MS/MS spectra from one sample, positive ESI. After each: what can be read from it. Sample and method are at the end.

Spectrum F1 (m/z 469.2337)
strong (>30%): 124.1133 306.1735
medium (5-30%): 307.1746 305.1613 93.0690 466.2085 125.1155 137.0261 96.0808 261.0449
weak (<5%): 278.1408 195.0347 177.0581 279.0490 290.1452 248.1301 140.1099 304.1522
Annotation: Ion formula probably C21H33N4O8+. A better scan would help confirm this. Estimated probability 0.59. Retention time: 1.7 min.
Assigned peaks: 279.0490 C13H11O7+ (C8H22N4O lost); 278.1408 C15H20NO4+ (C6H13N3O4 lost); 261.0449 C7H9N4O7+; 124.1133 C8H14N+; 96.0808 C6H10N+; 93.0690 C7H9+

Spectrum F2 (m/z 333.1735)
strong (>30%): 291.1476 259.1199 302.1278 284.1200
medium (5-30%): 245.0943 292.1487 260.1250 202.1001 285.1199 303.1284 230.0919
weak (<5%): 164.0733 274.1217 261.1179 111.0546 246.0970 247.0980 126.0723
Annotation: Likely metal adduct ion. Estimated probability 0.52. Retention time: 2.1 min.

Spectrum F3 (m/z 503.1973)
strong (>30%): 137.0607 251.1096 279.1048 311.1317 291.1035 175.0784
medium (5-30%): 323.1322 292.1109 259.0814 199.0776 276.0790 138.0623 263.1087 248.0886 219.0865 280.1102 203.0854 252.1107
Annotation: Ion formula probably C26H31O10+. A better scan would help confirm this. Estimated probability 0.79. Retention time: 2.5 min.
Possible structures for C26H32O11 [M+H-H2O]+ (probability): Dehydrodiconiferyl alcohol 4-O-beta-D-glucopyranoside, COc1cc(C2Oc3c(OC)cc(C=CCO)cc3C2CO)ccc1OC1OC(CO)C(O)C(O)C1O: 30%; COc1cc(C2Oc3c(OC)cc(C=CCOC4OC(CO)C(O)C(O)C4O)cc3C2CO)ccc1O: 3%; something else: 67%
Assigned peaks: 323.1322 C13H23O9+ (C13H8O lost); 291.1035 C19H15O3+; 263.1087 C18H15O2+; 259.0814 C11H15O7+; 251.1096 C17H15O2+; 219.0865 C9H15O6+; 203.0854 C16H11+; 199.0776 C13H11O2+; 137.0607 C8H9O2+

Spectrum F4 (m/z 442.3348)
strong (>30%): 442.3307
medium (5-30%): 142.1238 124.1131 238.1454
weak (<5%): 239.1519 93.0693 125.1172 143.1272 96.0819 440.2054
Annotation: Ion formula probably C28H44NO3+. Estimated probability 0.53. Retention time: 3.2 min.
Assigned peaks: 442.3307 precursor; 238.1454 C13H20NO3+; 142.1238 C8H16NO+; 124.1131 C8H14N+; 96.0819 C6H10N+; 93.0693 C7H9+

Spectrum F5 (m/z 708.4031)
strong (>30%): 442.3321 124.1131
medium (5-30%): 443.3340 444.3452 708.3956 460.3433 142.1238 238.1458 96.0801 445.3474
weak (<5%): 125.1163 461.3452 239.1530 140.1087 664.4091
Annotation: Ion formula probably C37H58NO12+. Estimated probability 0.54. Retention time: 3.4 min.
Assigned peaks: 708.3956 precursor; 460.3433 C28H46NO4+; 444.3452 C28H46NO3+; 442.3321 C28H44NO3+; 238.1458 C13H20NO3+; 142.1238 C8H16NO+; 124.1131 C8H14N+; 96.0801 C6H10N+

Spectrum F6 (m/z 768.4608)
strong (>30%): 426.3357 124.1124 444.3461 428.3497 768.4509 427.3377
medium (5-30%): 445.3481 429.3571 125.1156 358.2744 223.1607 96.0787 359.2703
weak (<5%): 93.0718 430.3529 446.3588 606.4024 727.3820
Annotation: Ion formula probably C40H66NO13+. A better scan would help confirm this. Estimated probability 0.51. Retention time: 3.6 min.
Assigned peaks: 768.4509 precursor; 445.3481 C25H49O6+; 444.3461 C28H46NO3+; 429.3571 C25H49O5+; 426.3357 C28H44NO2+; 359.2703 C27H35+; 358.2744 C23H36NO2+; 124.1124 C8H14N+; 93.0718 C7H9+

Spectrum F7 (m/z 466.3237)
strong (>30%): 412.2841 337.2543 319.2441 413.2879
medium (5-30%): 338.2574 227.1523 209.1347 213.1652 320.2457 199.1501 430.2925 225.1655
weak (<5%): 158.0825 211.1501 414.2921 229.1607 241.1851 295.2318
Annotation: [M+H]+ of C26H43NO6; best candidate, uncertain: glycocholic acid, CC(CCC(=O)NCC(=O)O)C1CCC2C3C(O)CC4CC(O)CCC4(C)C3CC(O)C12C. Likely class: Steroids and steroid derivatives. Estimated probability 0.57. Retention time: 3.6 min.
Possible structures for C26H43NO6 [M+H]+ (probability): glycocholic acid, CC(CCC(=O)NCC(=O)O)C1CCC2C3C(O)CC4CC(O)CCC4(C)C3CC(O)C12C: 57%; CC(CCC(=O)NCC(=O)O)C1CCC2C3(O)CCC4CC(O)CCC4(C)C3CC(O)C12C: 6%; something else: 37%
Assigned peaks: 430.2925 C26H40NO4+ (2 H2O lost); 412.2841 C26H38NO3+ (3 H2O lost); 337.2543 C24H33O+ (C2H11NO5 lost); 319.2441 C24H31+ (C2H13NO6 lost); 229.1607 C16H21O+; 225.1655 C17H21+; 213.1652 C16H21+; 211.1501 C16H19+; 209.1347 C16H17+; 199.1501 C15H19+; 158.0825 C7H12NO3+

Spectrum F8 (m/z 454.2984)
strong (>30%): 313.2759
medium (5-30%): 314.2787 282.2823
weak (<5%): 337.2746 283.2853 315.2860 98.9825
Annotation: Probably LPE 16:0, C21H44NO7P, as [M+H]+. Estimated probability 0.84. Retention time: 5.2 min.
Assigned peaks: 313.2759 C19H37O3+ (C2H8NO4P lost); 282.2823 C18H36NO+ (C3H9O6P lost)

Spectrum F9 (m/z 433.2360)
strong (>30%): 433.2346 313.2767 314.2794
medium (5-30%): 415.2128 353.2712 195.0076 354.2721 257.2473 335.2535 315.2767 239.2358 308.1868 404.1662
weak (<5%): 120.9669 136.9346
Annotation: Composition C19H39NaO7P+; not identified further. Retention time: 5.6 min.

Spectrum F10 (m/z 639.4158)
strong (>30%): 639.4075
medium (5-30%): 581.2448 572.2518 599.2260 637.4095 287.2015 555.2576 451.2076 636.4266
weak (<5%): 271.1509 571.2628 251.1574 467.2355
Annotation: Ion formula probably C33H60NaO10+. This ion alone may not settle the call. Retention time: 5.8 min.

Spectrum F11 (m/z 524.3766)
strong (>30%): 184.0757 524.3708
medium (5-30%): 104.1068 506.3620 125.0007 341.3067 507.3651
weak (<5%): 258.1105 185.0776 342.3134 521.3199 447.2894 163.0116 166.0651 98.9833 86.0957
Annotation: Ion formula probably C26H55NO7P+. A better scan would help confirm this. Estimated probability 0.82. Retention time: 5.9 min.
Assigned peaks: 524.3708 precursor; 506.3620 C26H53NO6P+ (H2O lost); 342.3134 C24H40N+ (C2H15O7P lost); 341.3067 C21H41O3+ (C5H14NO4P lost); 184.0757 C12H10NO+; 125.0007 C2H6O4P+; 104.1068 C5H14NO+

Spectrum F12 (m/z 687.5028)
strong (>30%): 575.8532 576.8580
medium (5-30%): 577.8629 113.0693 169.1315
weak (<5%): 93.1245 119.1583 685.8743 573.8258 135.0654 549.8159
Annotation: Likely inorganic or metal-containing ion. Estimated probability 0.80. Retention time: 7.1 min.

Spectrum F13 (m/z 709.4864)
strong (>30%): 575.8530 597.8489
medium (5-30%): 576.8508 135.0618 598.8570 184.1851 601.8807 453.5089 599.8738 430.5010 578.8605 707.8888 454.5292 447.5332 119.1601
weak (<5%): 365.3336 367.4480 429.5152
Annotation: Ion formula probably C40H70O8P+. A better scan would help confirm this. Much of the strong signal is not assigned to this ion. Retention time: 7.2 min.

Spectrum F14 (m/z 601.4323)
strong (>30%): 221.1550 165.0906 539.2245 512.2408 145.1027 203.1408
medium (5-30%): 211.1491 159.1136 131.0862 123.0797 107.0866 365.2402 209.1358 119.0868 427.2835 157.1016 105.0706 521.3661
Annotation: Ion formula probably C40H57O4+. A better scan would help confirm this. Estimated probability 0.69. Retention time: 7.4 min.
Assigned peaks: 521.3661 C34H49O4+ (C6H8 lost); 427.2835 C27H39O4+ (C13H18 lost); 221.1550 C14H21O2+; 211.1491 C16H19+; 203.1408 C14H19O+; 165.0906 C10H13O2+; 157.1016 C12H13+; 145.1027 C11H13+; 131.0862 C10H11+; 123.0797 C8H11O+; 119.0868 C9H11+; 107.0866 C8H11+; 105.0706 C8H9+

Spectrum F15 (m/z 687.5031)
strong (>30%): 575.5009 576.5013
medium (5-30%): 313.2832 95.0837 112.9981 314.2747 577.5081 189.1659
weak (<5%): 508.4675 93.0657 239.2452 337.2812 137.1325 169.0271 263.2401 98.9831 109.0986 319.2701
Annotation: Tentatively CCCCCC=CCC=CCCCCCCCC(=O)OC(COC(=O)CCCCCCCCCCCCCCC)COP(=O)(O)OC or a related isomer (C38H71O8P, [M+H]+). Likely class: Glycerophospholipids. Estimated probability 0.58. Retention time: 7.8 min.
Possible structures for C38H71O8P [M+H]+ (probability): CCCCCC=CCC=CCCCCCCCC(=O)OC(COC(=O)CCCCCCCCCCCCCCC)COP(=O)(O)OC: 58%; CCCCCC=CCC=CCCCCCCCC(=O)OCC(COP(=O)(O)OC)OC(=O)CCCCCCCCCCCCCCC (in silico): 4%; something else: 38%
Assigned peaks: 189.1659 C14H21+; 112.9981 CH6O4P+; 95.0837 C7H11+

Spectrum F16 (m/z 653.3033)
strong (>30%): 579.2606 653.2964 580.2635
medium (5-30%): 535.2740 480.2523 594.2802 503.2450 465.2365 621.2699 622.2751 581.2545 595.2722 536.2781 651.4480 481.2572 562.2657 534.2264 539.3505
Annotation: Ion formula probably C37H41N4O7+. A better scan would help confirm this. Estimated probability 0.68. Retention time: 7.9 min.
Assigned peaks: 653.2964 precursor; 621.2699 C36H37N4O6+ (CH4O lost); 579.2606 C34H35N4O5+ (C3H6O2 lost)

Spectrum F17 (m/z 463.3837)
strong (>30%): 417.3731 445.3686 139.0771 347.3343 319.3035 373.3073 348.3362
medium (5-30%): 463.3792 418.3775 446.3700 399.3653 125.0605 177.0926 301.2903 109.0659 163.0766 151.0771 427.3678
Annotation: Ion formula probably C29H51O4+. A better scan would help confirm this. Estimated probability 0.65. Retention time: 8.1 min.
Possible structures for C29H50O4 [M+H]+ (probability): Alpha-Tocospiro A, CC(=O)C1(O)C(C)=C(C)C(=O)C12CCC(C)(CCCC(C)CCCC(C)CCCC(C)C)O2: 11%; CC(=O)C12OC(C)(CCCC(C)CCCC(C)CCCC(C)C)CCC1(O)C(=O)C(C)=C2C: 5%; something else: 84%
Assigned peaks: 463.3792 precursor; 445.3686 C29H49O3+ (H2O lost); 417.3731 C28H49O2+ (CH2O2 lost); 399.3653 C28H47O+ (CH2O2 + H2O lost); 373.3073 C25H41O2+ (C4H10O2 lost); 347.3343 C24H43O+ (C5H8O3 lost); 319.3035 C22H39O+ (C7H12O3 lost); 301.2903 C22H37+ (C7H14O4 lost); 177.0926 C11H13O2+; 163.0766 C10H11O2+; 151.0771 C9H11O2+; 139.0771 C8H11O2+; 125.0605 C7H9O2+; 109.0659 C7H9O+

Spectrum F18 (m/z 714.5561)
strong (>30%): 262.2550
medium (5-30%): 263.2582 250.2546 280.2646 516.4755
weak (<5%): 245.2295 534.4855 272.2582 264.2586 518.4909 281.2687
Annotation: A weak lead: HexCer 34:2;O3, C40H75NO9, [M+H]+. Estimated probability 0.53. Retention time: 8.1 min.
Assigned peaks: 516.4755 C34H62NO2+ (C6H14O7 lost); 280.2646 C18H34NO+; 262.2550 C18H32N+; 250.2546 C17H32N+

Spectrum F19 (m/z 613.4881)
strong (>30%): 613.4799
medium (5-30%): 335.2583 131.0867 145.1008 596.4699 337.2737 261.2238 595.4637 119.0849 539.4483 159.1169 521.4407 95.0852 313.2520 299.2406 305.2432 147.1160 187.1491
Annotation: C39H65O5+; most likely C39H64O5 as [M+H]+. No structure assigned. Likely class: Glycerolipids. A better scan would help confirm this. Estimated probability 0.85. Retention time: 8.2 min.
Assigned peaks: 613.4799 precursor; 539.4483 C36H59O3+ (C3H6O2 lost); 521.4407 C36H57O2+ (C3H8O3 lost); 337.2737 C21H37O3+; 335.2583 C21H35O3+; 313.2520 C22H33O+; 299.2406 C21H31O+; 261.2238 C18H29O+; 187.1491 C14H19+; 159.1169 C12H15+; 147.1160 C11H15+; 145.1008 C11H13+; 131.0867 C10H11+; 119.0849 C9H11+; 95.0852 C7H11+

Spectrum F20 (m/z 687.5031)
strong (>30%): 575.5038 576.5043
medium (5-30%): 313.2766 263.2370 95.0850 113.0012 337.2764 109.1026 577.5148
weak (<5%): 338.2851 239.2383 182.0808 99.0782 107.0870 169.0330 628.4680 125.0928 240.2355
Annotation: Tentatively CCCCCC=CCC=CCCCCCCCC(=O)OC(COC(=O)CCCCCCCCCCCCCCC)COP(=O)(O)OC or a related isomer (C38H71O8P, [M+H]+). Likely class: Glycerophospholipids. Estimated probability 0.60. Retention time: 8.2 min.
Possible structures for C38H71O8P [M+H]+ (probability): CCCCCC=CCC=CCCCCCCCC(=O)OC(COC(=O)CCCCCCCCCCCCCCC)COP(=O)(O)OC: 60%; CCCCCC=CCC=CCCCCCCCC(=O)OCC(COP(=O)(O)OC)OC(=O)CCCCCCCCCCCCCCC (in silico): 4%; something else: 36%
Assigned peaks: 575.5038 C37H67O4+ (CH5O4P lost); 337.2764 C21H37O3+; 313.2766 C19H37O3+; 263.2370 C18H31O+; 239.2383 C16H31O+; 113.0012 CH6O4P+; 109.1026 C8H13+; 107.0870 C8H11+; 95.0850 C7H11+

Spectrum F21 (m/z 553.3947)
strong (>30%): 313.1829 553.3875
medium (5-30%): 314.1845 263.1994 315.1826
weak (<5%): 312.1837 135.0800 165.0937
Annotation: Likely CCCCCCCCCCCCOC(=O)CCSCCC(=O)OCCCCCCC(O)CCCCC or a close isomer (C30H58O5S, [M+Na]+). Likely class: Carboxylic acids and derivatives. This ion alone may not settle the call. Estimated probability 0.79. Retention time: 8.6 min.

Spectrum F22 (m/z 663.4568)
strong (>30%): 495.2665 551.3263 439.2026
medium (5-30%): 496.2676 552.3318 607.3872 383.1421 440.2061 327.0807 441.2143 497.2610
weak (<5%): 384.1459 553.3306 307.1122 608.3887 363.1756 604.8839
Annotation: [M+H]+ of C42H63O4P, probably Tris(2,4-di-tert-butylphenyl)phosphate, CC(C)(C)c1ccc(OP(=O)(Oc2ccc(C(C)(C)C)cc2C(C)(C)C)Oc2ccc(C(C)(C)C)cc2C(C)(C)C)c(C(C)(C)C)c1. Likely class: Organic phosphoric acids and derivatives. Estimated probability 0.84. Retention time: 9.4 min.
Possible structures for C42H63O4P [M+H]+ (probability): Tris(2,4-di-tert-butylphenyl)phosphate, CC(C)(C)c1ccc(OP(=O)(Oc2ccc(C(C)(C)C)cc2C(C)(C)C)Oc2ccc(C(C)(C)C)cc2C(C)(C)C)c(C(C)(C)C)c1: 84%; something else: 16%
Assigned peaks: 607.3872 C38H56O4P+ (C4H8 lost); 551.3263 C34H48O4P+ (C8H16 lost); 495.2665 C30H40O4P+ (C12H24 lost); 441.2143 C26H34O4P+; 439.2026 C26H32O4P+; 383.1421 C22H24O4P+

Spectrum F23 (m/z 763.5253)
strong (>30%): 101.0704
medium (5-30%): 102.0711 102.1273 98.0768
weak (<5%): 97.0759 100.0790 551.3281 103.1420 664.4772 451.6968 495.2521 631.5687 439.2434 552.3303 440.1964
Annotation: Ion formula probably C42H77NaO8P+. This ion alone may not settle the call. Much of the strong signal is not assigned to this ion. Retention time: 9.4 min.

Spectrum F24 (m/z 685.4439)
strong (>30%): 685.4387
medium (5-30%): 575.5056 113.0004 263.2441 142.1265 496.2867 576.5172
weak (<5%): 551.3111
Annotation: Ion formula probably C42H63NaO4P+. This ion alone may not settle the call. Retention time: 9.5 min.

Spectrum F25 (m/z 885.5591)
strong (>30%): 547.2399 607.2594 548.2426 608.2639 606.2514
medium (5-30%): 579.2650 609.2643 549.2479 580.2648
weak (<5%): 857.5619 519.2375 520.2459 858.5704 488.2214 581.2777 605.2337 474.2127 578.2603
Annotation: C55H73N4O6+; most likely C55H72N4O6 as [M+H]+. No structure assigned. Likely class: Tetrapyrroles and derivatives. Estimated probability 0.89. Retention time: 11.0 min.
Possible structures for C55H72N4O6 [M+H]+ (probability): C=CC1=C(C)C2=NC1=CC1=NC(=C(CC)C1=CO)C=c1[nH]c3c(c1C)C(=O)C(C(=O)OC)C=3C1=NC(=C2)C(C)C1CCC(=O)OCC=C(C)CCCC(C)CCCC(C)CCCC(C)C: 30%; C=CC1=C(C)C2=NC1=CC1=NC(=CC3=NC4=C(C5=NC(=C2)C(C)C5CCC(=O)OCC=C(C)CCCC(C)CCCC(C)CCCC(C)C)C(O)(C(=O)OC)C(=O)C4=C3C)C(CC)=C1C: 7%; C=CC1=C2C=C3N=C(C=c4[nH]c5c(c4C)C(=O)C(C(=O)OC)C=5C4=NC(=CC(=N2)C1=CO)C(C)C4CCC(=O)OCC=C(C)CCCC(C)CCCC(C)CCCC(C)C)C(CC)=C3C: 4%; something else: 59%
Assigned peaks: 857.5619 C54H73N4O5+ (CO lost); 607.2594 C35H35N4O6+; 580.2648 C36H38NO6+; 579.2650 C34H35N4O5+; 547.2399 C33H31N4O4+

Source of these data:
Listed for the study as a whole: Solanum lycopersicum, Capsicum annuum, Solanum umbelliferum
Mass spectrometer: micrOTOF-Q II
Extract: ethyl acetate:methanol:water 2:2:1
Material: stem
Title: 3D Nightshades MTQ
